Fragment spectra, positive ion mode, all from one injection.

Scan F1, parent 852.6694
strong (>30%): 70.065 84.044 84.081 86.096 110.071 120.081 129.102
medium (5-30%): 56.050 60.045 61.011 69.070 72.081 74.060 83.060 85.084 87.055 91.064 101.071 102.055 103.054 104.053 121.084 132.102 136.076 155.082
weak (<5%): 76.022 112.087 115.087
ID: By mass alone: 136.076 C8H10NO+, 132.102 C6H14NO2+, 129.102 C6H13N2O+, 120.081 C8H10N+, 110.071 C5H8N3+, 103.054 C8H7+, 102.055 C4H8NO2+, 101.071 C4H9N2O+, 87.055 C3H7N2O+, 86.096 C5H12N+, 84.081 C5H10N+, 84.044 C4H6NO+, 83.060 C4H7N2+, 74.060 C3H8NO+, 72.081 C4H10N+, 70.065 C4H8N+, 69.070 C5H9+, 60.045 C2H6NO+, 56.050 C3H6N+. No formula scored well. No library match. Eluted at 4.6 min.

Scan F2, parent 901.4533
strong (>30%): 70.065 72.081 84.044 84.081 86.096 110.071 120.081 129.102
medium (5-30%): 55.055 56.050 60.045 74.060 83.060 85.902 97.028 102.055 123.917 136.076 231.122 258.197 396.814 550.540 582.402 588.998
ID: By mass alone: 136.076 C8H10NO+, 129.102 C6H13N2O+, 120.081 C8H10N+, 110.071 C5H8N3+, 102.055 C4H8NO2+, 86.096 C5H12N+, 84.081 C5H10N+, 84.044 C4H6NO+, 83.060 C4H7N2+, 74.060 C3H8NO+, 72.081 C4H10N+, 70.065 C4H8N+, 60.045 C2H6NO+, 56.050 C3H6N+, 55.055 C4H7+. No formula scored well. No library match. Eluted at 4.6 min.

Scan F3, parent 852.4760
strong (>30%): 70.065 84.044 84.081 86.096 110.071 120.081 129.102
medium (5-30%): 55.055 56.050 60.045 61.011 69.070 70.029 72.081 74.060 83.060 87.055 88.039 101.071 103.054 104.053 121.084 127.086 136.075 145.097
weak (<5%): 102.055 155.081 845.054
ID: Tentative composition C35H75NNaO20+. Another ion of the same compound would help confirm this. (p = 0.52). Eluted at 4.6 min.
Peak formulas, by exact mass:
136.075 C8H10NO+
120.081 C8H10N+
103.054 C8H7+
102.055 C4H8NO2+
88.039 C3H6NO2+
86.096 C5H12N+
84.081 C5H10N+
84.044 C4H6NO+
74.060 C3H8NO+
72.081 C4H10N+
70.065 C4H8N+
70.029 C3H4NO+
69.070 C5H9+
60.045 C2H6NO+
56.050 C3H6N+
55.055 C4H7+

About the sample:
Species: Mus musculus
MS platform: Q Exactive
Preparation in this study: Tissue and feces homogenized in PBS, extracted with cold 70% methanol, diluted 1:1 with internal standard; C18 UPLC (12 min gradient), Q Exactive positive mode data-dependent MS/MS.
Extract: 70% methanol
Material: feces
Genotype: Baat knockout
Data set: BAAT knockout mouse metabolome
Keywords: Mouse, bile acid, BAAT
